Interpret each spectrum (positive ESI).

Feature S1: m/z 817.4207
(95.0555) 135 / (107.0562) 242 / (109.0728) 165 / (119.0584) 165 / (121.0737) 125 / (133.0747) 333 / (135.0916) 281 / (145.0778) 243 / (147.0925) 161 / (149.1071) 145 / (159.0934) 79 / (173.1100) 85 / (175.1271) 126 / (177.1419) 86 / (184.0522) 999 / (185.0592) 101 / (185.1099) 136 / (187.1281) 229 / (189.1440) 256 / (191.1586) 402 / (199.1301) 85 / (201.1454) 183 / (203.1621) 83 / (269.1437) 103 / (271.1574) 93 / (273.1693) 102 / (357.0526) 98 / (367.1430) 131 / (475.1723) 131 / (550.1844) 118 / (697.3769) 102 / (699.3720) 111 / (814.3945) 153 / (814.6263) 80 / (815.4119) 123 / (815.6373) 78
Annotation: Small ions: 149.1071 C9H13N2+. Retention 6.0 min.

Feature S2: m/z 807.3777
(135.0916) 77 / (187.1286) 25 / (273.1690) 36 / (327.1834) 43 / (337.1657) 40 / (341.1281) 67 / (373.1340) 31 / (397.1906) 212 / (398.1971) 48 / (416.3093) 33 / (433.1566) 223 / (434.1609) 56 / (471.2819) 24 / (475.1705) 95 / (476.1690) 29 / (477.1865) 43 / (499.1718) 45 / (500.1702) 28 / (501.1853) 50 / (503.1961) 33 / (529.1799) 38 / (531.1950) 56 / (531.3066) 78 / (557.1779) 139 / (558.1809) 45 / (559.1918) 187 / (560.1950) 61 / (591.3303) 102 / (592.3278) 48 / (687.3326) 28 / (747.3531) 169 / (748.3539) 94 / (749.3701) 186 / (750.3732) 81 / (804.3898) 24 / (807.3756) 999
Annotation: Mass differences fit C2H4O2 to 747.3531. Retention 6.0 min.

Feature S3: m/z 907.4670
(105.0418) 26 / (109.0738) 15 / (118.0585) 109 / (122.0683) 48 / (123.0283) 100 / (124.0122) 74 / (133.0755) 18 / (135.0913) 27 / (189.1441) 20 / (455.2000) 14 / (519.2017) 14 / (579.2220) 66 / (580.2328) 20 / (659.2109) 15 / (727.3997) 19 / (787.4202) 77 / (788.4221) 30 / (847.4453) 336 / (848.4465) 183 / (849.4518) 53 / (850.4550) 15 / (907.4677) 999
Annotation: Mass differences fit C2H4O2 to 847.4453. Small ions: 133.0755 C8H9N2+. Retention 6.0 min.

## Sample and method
Organism: Chroogomphus ochraceus
MS platform: impact HD
This injection: extract: methanol; setting: wild collected, mushroom festival, rural; material: mushroom fruiting body tissue
Data set: Mount Pisgah Mushrooms 2019 Samples
Accession: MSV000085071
